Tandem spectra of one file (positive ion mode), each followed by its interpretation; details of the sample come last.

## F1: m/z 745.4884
mz[163.1115]=5 [C11H15O+];
mz[219.1743]=100 [C15H23O+];
mz[672.3984]=3;
mz[728.4628]=16 [C44H62N3O6+ loss of NH3];
mz[745.4893]=95 [C44H65N4O6+ (precursor)]
Interpretation: [M+NH4]+ of C44H61N3O6; best candidate, uncertain: CC(C)(C)c1cc(Cn2c(=O)n(Cc3cc(C(C)(C)C)c(O)c(C(C)(C)C)c3)c(=O)n(Cc3cc(C(C)(C)C)c(O)c(C(C)(C)C)c3)c2=O)ccc1O. RT 4.2 min.
Ranked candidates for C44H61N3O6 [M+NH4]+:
  CC(C)(C)c1cc(Cn2c(=O)n(Cc3cc(C(C)(C)C)c(O)c(C(C)(C)C)c3)c(=O)n(Cc3cc(C(C)(C)C)c(O)c(C(C)(C)C)c3)c2=O)ccc1O 0.67
  something else 0.33

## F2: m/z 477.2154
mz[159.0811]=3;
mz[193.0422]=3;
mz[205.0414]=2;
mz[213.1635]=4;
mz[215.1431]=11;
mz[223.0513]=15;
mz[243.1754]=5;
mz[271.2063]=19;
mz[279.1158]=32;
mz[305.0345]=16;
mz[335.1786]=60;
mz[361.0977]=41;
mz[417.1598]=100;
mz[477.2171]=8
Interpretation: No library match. Tentative formulas, best first: C29H34O4P+, score 0.65; C31H29N2O3+, score 0.09. Assuming C29H34O4P+: peaks explained: 417.1598 C26H26O3P+, 361.0977 C22H18O3P+, 305.0345 C18H10O3P+, 271.2063 C19H27O+, 243.1754 C17H23O+, 223.0513 C11H12O3P+, 215.1431 C15H19O+, 213.1635 C16H21+. RT 4.6 min.

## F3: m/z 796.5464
mz[184.0730]=21 [C5H15NO4P+];
mz[778.5370]=65 [C44H77NO8P+ loss of H2O];
mz[796.5467]=100 [C44H79NO9P+ (precursor)]
Interpretation: Likely formula C44H78NO9P ([M+H]+, ion C44H79NO9P+). A better scan would help confirm this. RT 4.3 min.

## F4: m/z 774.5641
mz[184.0725]=21 [C5H15NO4P+];
mz[756.5524]=100 [C42H79NO8P+ loss of H2O];
mz[774.5628]=64 [C42H81NO9P+ (precursor)]
Interpretation: Probably PC 34:2;O, C42H80NO9P, as [M+H]+. RT 4.5 min.

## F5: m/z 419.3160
mz[57.0742]=6;
mz[59.0628]=2;
mz[71.0880]=12;
mz[85.1030]=10;
mz[88.1125]=4;
mz[127.1474]=15 [C9H19+];
mz[149.0231]=54 [C8H5O3+];
mz[167.0334]=4 [C8H7O4+];
mz[251.2335]=3;
mz[252.2362]=6;
mz[275.1636]=12 [C17H23O3+ loss of C9H20O];
mz[293.1723]=12;
mz[318.1622]=1;
mz[318.1989]=2;
mz[324.3372]=1;
mz[335.1371]=1;
mz[336.2083]=3;
mz[345.2295]=1;
mz[359.2002]=2;
mz[363.1699]=3;
mz[366.3309]=2;
mz[383.3212]=4;
mz[384.3178]=2;
mz[384.3346]=3;
mz[401.3482]=2;
mz[402.3081]=4;
mz[402.3466]=4;
mz[419.3166]=100 [C26H43O4+ (precursor)]
Interpretation: Likely formula C26H42O4 ([M+H]+, ion C26H43O4+). Class: Benzene and substituted derivatives. A better scan would help confirm this. RT 4.4 min.
Ranked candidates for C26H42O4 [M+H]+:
  Diisononyl phthalate, CC(C)CCCCCCOC(=O)c1ccccc1C(=O)OCCCCCCC(C)C 0.14
  Bis(3,5,5-trimethylhexyl) phthalate, CC(CCOC(=O)c1ccccc1C(=O)OCCC(C)CC(C)(C)C)CC(C)(C)C 0.08
  bis(4,5-dimethylheptyl) benzene-1,2-dicarboxylate, CCC(C)C(C)CCCOC(=O)c1ccccc1C(=O)OCCCC(C)C(C)CC 0.04
  something else 0.74

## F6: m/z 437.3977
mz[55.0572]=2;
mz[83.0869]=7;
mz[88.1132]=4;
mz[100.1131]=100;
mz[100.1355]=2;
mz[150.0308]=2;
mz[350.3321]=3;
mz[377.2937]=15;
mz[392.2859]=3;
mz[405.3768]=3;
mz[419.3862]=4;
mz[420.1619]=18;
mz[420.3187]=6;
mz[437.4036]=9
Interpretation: Best ion formula, uncertain: C28H53O3+. This ion alone may not settle the call. Some main peaks are unassigned, so the spectrum may be mixed. RT 4.5 min.

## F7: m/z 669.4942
mz[146.9814]=1 [C2H5NaO4P+];
mz[446.4372]=1;
mz[486.4282]=17;
mz[610.4230]=25 [C32H62NNaO6P+ loss of C3H9N];
mz[669.4922]=100 [C35H71N2NaO6P+ (precursor)]
Interpretation: A weak lead: SM 30:1;O2, C35H71N2O6P, [M+Na]+. RT 4.4 min.

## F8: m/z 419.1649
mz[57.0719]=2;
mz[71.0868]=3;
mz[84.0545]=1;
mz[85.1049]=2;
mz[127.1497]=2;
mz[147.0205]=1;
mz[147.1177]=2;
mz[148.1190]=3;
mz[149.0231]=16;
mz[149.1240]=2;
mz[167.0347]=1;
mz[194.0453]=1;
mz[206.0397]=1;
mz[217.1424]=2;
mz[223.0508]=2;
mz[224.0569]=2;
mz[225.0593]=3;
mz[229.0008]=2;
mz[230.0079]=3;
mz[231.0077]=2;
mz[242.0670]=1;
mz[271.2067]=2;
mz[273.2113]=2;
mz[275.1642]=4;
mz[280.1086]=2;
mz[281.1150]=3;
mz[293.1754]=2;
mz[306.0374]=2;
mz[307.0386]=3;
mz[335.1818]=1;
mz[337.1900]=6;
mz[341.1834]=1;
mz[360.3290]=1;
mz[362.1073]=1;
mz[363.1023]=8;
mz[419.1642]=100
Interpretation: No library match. No confident formula. Mass differences fit C4H8 to 363.1023. Low-mass fragments fit 147.1177 C11H15+. RT 4.5 min.

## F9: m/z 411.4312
mz[59.0620]=2;
mz[74.1004]=3;
mz[88.1127]=100 [C5H14N+];
mz[100.1096]=7;
mz[119.0802]=3;
mz[125.1346]=2;
mz[147.1228]=2;
mz[150.0210]=2;
mz[155.1089]=2;
mz[275.2689]=5;
mz[281.2445]=4;
mz[311.2960]=5;
mz[312.3350]=7;
mz[324.3259]=45 [C21H42NO+ loss of C5H13N];
mz[393.2766]=4;
mz[393.3697]=8;
mz[394.3045]=3;
mz[411.4302]=51 [C26H55N2O+ (precursor)]
Interpretation: Likely formula C26H55N2O ([M]+, ion C26H55N2O+). RT 4.4 min.
Ranked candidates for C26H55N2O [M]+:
  dimethyl-[3-(octadecanoylamino)propyl]-propylazanium, CCCCCCCCCCCCCCCCCC(=O)NCCC[N+](C)(C)CCC 0.36
  diethyl-methyl-[3-(octadecanoylamino)propyl]azanium, CCCCCCCCCCCCCCCCCC(=O)NCCC[N+](C)(CC)CC 0.16
  CCCCCCCCCCCCCCCCCC(=O)NC(CC)[N+](C)(C)CCC (in silico) 0.04
  something else 0.44

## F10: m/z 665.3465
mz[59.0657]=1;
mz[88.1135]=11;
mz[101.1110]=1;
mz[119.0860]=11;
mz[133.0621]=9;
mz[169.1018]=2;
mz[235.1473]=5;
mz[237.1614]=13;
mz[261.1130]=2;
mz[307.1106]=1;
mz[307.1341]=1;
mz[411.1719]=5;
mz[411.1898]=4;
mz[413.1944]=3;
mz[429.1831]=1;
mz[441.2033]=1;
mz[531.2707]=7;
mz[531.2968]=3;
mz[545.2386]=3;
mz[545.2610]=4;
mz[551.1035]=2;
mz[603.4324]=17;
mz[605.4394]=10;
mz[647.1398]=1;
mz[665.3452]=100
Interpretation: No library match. No confident formula. Low-mass fragments fit 169.1018 C13H13+, 119.0860 C9H11+. RT 4.3 min.

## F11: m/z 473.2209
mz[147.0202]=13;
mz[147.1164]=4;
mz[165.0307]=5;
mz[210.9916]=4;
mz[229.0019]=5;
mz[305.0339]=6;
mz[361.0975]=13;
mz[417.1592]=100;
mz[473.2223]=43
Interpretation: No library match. Tentative formulas, best first: C23H39O6P2+, score 0.38. Mass differences fit C4H8 to 417.1592. RT 4.5 min.

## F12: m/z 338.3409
mz[83.0837]=2;
mz[84.0799]=4 [C5H10N+];
mz[84.0863]=3;
mz[88.0773]=2;
mz[88.1099]=5;
mz[100.1134]=4;
mz[101.0608]=4;
mz[102.0887]=4;
mz[127.0867]=5;
mz[143.1010]=3;
mz[171.1326]=3;
mz[212.1120]=5;
mz[237.1322]=3;
mz[237.1417]=4;
mz[254.1516]=3;
mz[254.1786]=2;
mz[255.1329]=7;
mz[255.1456]=7;
mz[256.2625]=49 [C16H34NO+ loss of C6H10];
mz[279.0806]=3;
mz[279.1376]=10;
mz[279.1891]=3;
mz[280.0975]=5;
mz[280.1711]=3;
mz[296.1491]=3;
mz[296.1661]=3;
mz[296.1971]=3;
mz[303.2385]=3;
mz[310.1817]=3;
mz[321.1713]=2;
mz[321.1922]=2;
mz[321.2242]=5;
mz[321.2484]=4;
mz[321.2664]=6;
mz[321.2851]=2;
mz[338.3409]=100 [C22H44NO+ (precursor)]
Interpretation: Best ion formula, uncertain: C22H44NO+. RT 4.2 min.
Ranked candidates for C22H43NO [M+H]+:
  N-cyclohexylhexadecanamide, CCCCCCCCCCCCCCCC(=O)NC1CCCCC1 0.16
  something else 0.84

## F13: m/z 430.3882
mz[88.1122]=4 [C5H14N+];
mz[98.0957]=1 [C6H12N+];
mz[101.0616]=1;
mz[102.1286]=1 [C6H16N+];
mz[129.0564]=1;
mz[133.1008]=1 [C10H13+];
mz[156.1403]=3;
mz[165.0887]=2;
mz[166.0981]=1 [C10H14O2+•];
mz[174.1493]=10 [C9H20NO2+];
mz[261.1292]=1;
mz[297.2792]=5 [C19H37O2+ loss of C6H15NO2];
mz[311.2901]=1;
mz[341.3512]=1;
mz[347.2529]=1;
mz[353.2304]=1;
mz[381.3292]=1;
mz[395.3459]=3;
mz[412.3769]=4 [C25H50NO3+ loss of H2O];
mz[413.3636]=7 [C25H49O4+ loss of NH3];
mz[430.3866]=100 [C25H52NO4+ (precursor)]
Interpretation: The ion is C25H52NO4+. A better scan would help confirm this. RT 4.3 min.

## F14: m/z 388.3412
mz[57.0716]=4;
mz[71.0884]=4;
mz[83.0530]=2;
mz[88.1131]=2;
mz[101.0621]=9;
mz[111.0443]=20 [C6H7O2+];
mz[113.1338]=2;
mz[129.0544]=68 [C6H9O3+];
mz[133.0864]=3;
mz[147.0653]=22 [C6H11O4+];
mz[177.1114]=3;
mz[241.1803]=19;
mz[259.1909]=27 [C14H27O4+ from *OC(=O)CCCCC(=O)OCC(CC)CCCC];
mz[339.2933]=6;
mz[347.2961]=3;
mz[353.3372]=5;
mz[371.2256]=14;
mz[371.3149]=100 [C22H43O4+ loss of NH3]
Interpretation: Likely Di(2-ethylhexyl) adipate, CCCCC(CC)COC(=O)CCCCC(=O)OCC(CC)CCCC (C22H42O4, [M+NH4]+). RT 4.2 min.
Ranked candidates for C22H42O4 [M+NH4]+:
  Di(2-ethylhexyl) adipate, CCCCC(CC)COC(=O)CCCCC(=O)OCC(CC)CCCC 0.84
  Dioctyl adipate, CCCCCCCCOC(=O)CCCCC(=O)OCCCCCCCC 0.07
  something else 0.09

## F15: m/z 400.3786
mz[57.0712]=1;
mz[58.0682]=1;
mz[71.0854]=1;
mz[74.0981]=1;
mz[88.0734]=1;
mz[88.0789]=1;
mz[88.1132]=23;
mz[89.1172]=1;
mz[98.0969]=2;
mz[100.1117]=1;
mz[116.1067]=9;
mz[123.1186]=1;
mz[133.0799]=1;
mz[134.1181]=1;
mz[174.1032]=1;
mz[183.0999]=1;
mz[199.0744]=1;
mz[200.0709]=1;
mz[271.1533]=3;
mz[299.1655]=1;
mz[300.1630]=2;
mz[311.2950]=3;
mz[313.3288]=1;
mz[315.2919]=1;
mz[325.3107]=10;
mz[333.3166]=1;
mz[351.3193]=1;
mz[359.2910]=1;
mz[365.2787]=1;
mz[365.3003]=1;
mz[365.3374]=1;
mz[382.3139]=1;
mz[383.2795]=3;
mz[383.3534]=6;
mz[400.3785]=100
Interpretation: The ion is C24H50NO3+. A better scan would help confirm this. RT 4.4 min.

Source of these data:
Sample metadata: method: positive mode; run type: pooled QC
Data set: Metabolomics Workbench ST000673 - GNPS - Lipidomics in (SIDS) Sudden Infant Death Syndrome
